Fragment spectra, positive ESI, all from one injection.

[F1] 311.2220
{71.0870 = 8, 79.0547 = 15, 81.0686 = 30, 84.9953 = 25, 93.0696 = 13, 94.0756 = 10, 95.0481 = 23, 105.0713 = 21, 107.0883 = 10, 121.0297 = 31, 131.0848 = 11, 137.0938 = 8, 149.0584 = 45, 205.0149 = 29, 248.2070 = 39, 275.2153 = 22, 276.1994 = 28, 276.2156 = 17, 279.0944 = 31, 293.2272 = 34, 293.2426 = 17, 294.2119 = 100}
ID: Ion formula probably C18H31O4+. This ion alone may not settle the call. Some main peaks are unassigned, so the spectrum may be mixed. RT = 5.9 min

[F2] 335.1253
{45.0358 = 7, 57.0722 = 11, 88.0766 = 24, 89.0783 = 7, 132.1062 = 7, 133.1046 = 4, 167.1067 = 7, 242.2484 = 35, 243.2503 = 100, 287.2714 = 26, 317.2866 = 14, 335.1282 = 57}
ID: The ion is C19H20NaO4+. This ion alone may not settle the call. RT = 5.9 min

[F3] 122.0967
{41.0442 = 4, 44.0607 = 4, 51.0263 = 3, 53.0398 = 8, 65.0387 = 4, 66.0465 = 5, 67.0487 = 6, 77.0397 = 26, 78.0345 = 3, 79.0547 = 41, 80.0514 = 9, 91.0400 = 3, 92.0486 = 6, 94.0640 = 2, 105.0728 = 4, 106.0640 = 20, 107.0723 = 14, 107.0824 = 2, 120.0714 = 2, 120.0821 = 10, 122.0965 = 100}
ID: Likely formula C8H11N ([M+H]+, ion C8H12N+). Likely class: Pyridines and derivatives. This scan alone may not settle the call. Confidence 0.92. RT = 5.9 min.
Ranked candidates for C8H11N [M+H]+: 0.43 2,4,6-Trimethylpyridine, Cc1cc(C)nc(C)c1; 0.06 2,3,6-trimethylpyridine, Cc1ccc(C)c(C)n1; 0.51 none of these
Assigned peaks: 122.0965: C8H12N+ (precursor); 107.0723: C7H9N+•; 92.0486: C6H6N+ (C2H6 lost); 79.0547: C6H7+ (C2H5N lost); 78.0345: C5H4N+ (C3H8 lost); 77.0397: C6H5+ (C2H7N lost); 65.0387: C5H5+ (C3H7N lost)

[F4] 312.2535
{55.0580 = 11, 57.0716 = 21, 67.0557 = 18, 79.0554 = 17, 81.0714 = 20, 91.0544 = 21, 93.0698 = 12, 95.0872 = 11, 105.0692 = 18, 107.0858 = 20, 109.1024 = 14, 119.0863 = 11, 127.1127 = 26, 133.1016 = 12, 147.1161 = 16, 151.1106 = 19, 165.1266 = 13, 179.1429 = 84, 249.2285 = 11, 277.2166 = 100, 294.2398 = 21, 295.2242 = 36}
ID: Likely formula C18H30O3 ([M+NH4]+, ion C18H34NO3+). Confidence 0.80. RT = 5.9 min.
Ranked candidates for C18H30O3 [M+NH4]+: 0.14 7-(5-heptylfuran-2-yl)heptanoic acid, CCCCCCCc1ccc(CCCCCCC(=O)O)o1; 0.86 none of these
Assigned peaks: 277.2166: C18H29O2+ (H2O + NH3 lost); 179.1429: C12H19O+ (C6H15NO2 lost); 165.1266: C11H17O+ (C7H17NO2 lost); 147.1161: C11H15+ (C7H19NO3 lost); 133.1016: C10H13+ (C8H21NO3 lost); 127.1127: C8H15O+ (C10H19NO2 lost); 119.0863: C9H11+ (C9H23NO3 lost); 107.0858: C8H11+; 105.0692: C8H9+; 93.0698: C7H9+; 91.0544: C7H7+; 79.0554: C6H7+

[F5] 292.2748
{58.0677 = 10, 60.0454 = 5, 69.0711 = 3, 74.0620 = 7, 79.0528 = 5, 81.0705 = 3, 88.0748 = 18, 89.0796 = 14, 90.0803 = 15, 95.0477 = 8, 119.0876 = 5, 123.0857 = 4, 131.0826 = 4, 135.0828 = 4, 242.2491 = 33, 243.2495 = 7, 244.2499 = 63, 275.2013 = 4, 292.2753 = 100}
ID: Fragments with one fitting formula: 88.0748 C4H10NO+, 60.0454 C2H6NO+. RT = 5.9 min

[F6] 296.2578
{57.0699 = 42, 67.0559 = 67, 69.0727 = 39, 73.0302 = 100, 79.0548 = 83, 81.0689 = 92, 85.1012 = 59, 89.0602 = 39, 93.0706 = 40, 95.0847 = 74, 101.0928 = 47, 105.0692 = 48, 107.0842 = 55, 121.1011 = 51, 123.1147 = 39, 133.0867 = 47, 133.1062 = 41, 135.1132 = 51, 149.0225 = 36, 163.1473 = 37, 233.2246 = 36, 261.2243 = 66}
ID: Fragments with one fitting formula: 121.1011 C9H13+, 93.0706 C7H9+, 89.0602 C4H9O2+, 85.1012 C6H13+, 79.0548 C6H7+, 57.0699 C4H9+. Possible markers: 89.0602 (polyethylene glycol unit). RT = 5.9 min

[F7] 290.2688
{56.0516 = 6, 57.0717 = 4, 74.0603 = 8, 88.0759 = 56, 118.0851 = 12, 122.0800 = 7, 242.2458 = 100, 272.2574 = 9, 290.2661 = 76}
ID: Fragments with one fitting formula: 88.0759 C4H10NO+, 74.0603 C3H8NO+. RT = 6.0 min

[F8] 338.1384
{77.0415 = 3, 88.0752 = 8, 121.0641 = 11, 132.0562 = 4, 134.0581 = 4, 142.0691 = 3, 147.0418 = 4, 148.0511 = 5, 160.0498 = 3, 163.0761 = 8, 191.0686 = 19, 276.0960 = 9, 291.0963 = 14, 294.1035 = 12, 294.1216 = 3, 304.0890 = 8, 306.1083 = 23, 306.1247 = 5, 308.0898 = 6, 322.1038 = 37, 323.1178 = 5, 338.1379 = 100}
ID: The ion is C20H20NO4+. RT = 6.0 min

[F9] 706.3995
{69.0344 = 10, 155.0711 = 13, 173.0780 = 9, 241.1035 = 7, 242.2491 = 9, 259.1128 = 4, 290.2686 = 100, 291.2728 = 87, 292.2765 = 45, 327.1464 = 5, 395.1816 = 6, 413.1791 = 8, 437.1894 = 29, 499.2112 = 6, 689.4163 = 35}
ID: Fragments with one fitting formula: 155.0711 C8H11O3+, 69.0344 C4H5O+. RT = 6.0 min

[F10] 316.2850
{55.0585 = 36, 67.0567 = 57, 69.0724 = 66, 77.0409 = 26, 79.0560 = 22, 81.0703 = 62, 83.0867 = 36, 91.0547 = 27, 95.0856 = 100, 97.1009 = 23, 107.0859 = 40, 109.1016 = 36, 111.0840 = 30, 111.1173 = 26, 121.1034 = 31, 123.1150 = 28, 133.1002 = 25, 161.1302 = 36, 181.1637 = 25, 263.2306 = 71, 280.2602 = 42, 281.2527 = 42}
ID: Ion formula probably C18H38NO3+. This scan alone may not settle the call. Some main peaks are unassigned, so the spectrum may be mixed. RT = 6.0 min

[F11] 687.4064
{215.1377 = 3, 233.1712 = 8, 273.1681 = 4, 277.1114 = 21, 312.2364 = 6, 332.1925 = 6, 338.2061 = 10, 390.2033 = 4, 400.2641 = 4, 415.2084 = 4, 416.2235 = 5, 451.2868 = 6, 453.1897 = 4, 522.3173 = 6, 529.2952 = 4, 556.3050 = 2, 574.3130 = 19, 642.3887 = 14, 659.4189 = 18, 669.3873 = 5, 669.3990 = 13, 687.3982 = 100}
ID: Mass differences fit H2O to 669.3990, CH3NO to 642.3887. RT = 6.0 min

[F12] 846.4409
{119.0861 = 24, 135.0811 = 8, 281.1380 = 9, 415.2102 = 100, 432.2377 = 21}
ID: Fragments with one fitting formula: 135.0811 C9H11O+, 119.0861 C9H11+. RT = 6.0 min

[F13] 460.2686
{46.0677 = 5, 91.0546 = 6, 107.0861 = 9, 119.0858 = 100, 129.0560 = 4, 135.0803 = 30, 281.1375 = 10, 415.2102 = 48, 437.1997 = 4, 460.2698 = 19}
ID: Mass differences fit C2H7N to 415.2102. Fragments with one fitting formula: 119.0858 C9H11+, 107.0861 C8H11+, 91.0546 C7H7+. Tentative formulas, best first: C26H38NO6+ 0.44. RT = 6.0 min

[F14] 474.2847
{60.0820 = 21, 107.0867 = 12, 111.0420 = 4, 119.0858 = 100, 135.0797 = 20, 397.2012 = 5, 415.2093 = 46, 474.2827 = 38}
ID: Mass differences fit C3H9N to 415.2093. Fragments with one fitting formula: 119.0858 C9H11+, 107.0867 C8H11+. RT = 6.0 min

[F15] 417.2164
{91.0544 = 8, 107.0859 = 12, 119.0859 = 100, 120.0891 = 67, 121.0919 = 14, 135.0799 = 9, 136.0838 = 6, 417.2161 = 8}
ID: Fragments with one fitting formula: 119.0859 C9H11+, 107.0859 C8H11+, 91.0544 C7H7+. Tentative formulas, best first: C26H29N2O3+ 0.28. RT = 6.0 min

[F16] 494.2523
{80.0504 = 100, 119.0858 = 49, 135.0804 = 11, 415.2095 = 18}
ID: Fragments with one fitting formula: 119.0858 C9H11+, 80.0504 C5H6N+. Tentative formulas, best first: C29H36NO6+ 0.38. RT = 6.0 min

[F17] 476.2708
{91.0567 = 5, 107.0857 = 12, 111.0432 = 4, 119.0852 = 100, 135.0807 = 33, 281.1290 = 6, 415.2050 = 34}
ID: Fragments with one fitting formula: 119.0852 C9H11+, 107.0857 C8H11+. RT = 6.0 min

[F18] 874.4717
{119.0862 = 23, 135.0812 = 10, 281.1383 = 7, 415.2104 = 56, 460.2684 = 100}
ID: Likely formula C25H32O6 ([2M+NH4]+, ion C50H68NO12+). This ion alone may not settle the call. Confidence 0.83. RT = 6.0 min.
Assigned peaks: 460.2684: C26H38NO6+; 415.2104: C24H31O6+; 281.1383: C15H21O5+; 135.0812: C9H11O+; 119.0862: C9H11+

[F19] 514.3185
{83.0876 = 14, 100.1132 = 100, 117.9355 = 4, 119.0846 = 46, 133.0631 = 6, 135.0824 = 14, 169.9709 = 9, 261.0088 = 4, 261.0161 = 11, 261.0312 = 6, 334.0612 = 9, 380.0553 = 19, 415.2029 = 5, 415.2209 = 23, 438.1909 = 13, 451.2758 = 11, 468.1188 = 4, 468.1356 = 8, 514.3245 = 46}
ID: Ion formula probably C30H44NO6+. This scan alone may not settle the call. Confidence 0.79. RT = 6.1 min.
Assigned peaks: 119.0846: C9H11+; 100.1132: C6H14N+

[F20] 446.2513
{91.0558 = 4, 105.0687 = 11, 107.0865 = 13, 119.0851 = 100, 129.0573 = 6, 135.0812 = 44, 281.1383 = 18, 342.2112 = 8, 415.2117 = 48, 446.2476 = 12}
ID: Likely formula C25H32O6 ([M+NH4]+, ion C25H36NO6+). Confidence 0.88. RT = 6.1 min.
Ranked candidates for C25H32O6 [M+NH4]+: 0.13 Cc1ccc(C2OC(C(O)CO)C3OC(c4ccc(C)c(C)c4)OC(C)C3O2)cc1C; 0.09 Cc1ccc(C2OC3COC(c4ccc(C(C)C)cc4)OC3C(C(O)CO)O2)cc1C; 0.05 Cc1ccc(C2OCC3OC(c4ccc(C(C)C)cc4)OC(C(O)CO)C3O2)cc1C; 0.73 none of these
Assigned peaks: 415.2117: C24H31O6+ (CH5N lost); 281.1383: C15H21O5+ (C10H15NO lost); 135.0812: C9H11O+; 119.0851: C9H11+; 107.0865: C8H11+

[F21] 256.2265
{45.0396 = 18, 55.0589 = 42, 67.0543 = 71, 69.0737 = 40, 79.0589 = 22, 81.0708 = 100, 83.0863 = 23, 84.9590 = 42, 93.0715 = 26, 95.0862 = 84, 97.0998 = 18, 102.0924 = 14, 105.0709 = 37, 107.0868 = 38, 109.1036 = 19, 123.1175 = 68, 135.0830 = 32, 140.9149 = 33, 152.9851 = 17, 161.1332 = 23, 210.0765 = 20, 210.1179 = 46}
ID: The ion is C15H30NO2+. This scan alone may not settle the call. Confidence 0.94. RT = 6.1 min.
Assigned peaks: 161.1332: C12H17+ (C3H13NO2 lost); 123.1175: C9H15+ (C6H15NO2 lost); 105.0709: C8H9+ (C7H21NO2 lost); 102.0924: C5H12NO+ (C10H18O lost); 95.0862: C7H11+ (C8H19NO2 lost); 83.0863: C6H11+ (C9H19NO2 lost); 81.0708: C6H9+ (C9H21NO2 lost); 67.0543: C5H7+ (C10H23NO2 lost)

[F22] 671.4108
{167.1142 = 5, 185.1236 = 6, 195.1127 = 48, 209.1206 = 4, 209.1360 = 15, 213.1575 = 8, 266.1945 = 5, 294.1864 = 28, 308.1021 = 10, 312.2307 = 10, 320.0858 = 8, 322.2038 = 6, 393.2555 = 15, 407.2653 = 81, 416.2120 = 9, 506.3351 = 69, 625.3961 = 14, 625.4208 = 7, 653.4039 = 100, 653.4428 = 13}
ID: Likely formula C35H54N6O7 ([M+H]+, ion C35H55N6O7+). Confidence 0.74. RT = 6.1 min.
Assigned peaks: 653.4039: C35H53N6O6+ (H2O lost); 416.2120: C17H30N5O7+; 407.2653: C21H35N4O4+; 393.2555: C25H33N2O2+; 308.1021: C17H14N3O3+; 294.1864: C20H24NO+; 195.1127: C10H15N2O2+; 167.1142: C4H15N4O3+

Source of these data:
Source given for the study: unidentified soil organisms
MS platform: TripleTOF 5600
Material: soil
Method: positive mode, TripleTOF 5600
Dataset: Nitrogen deposition soil samples
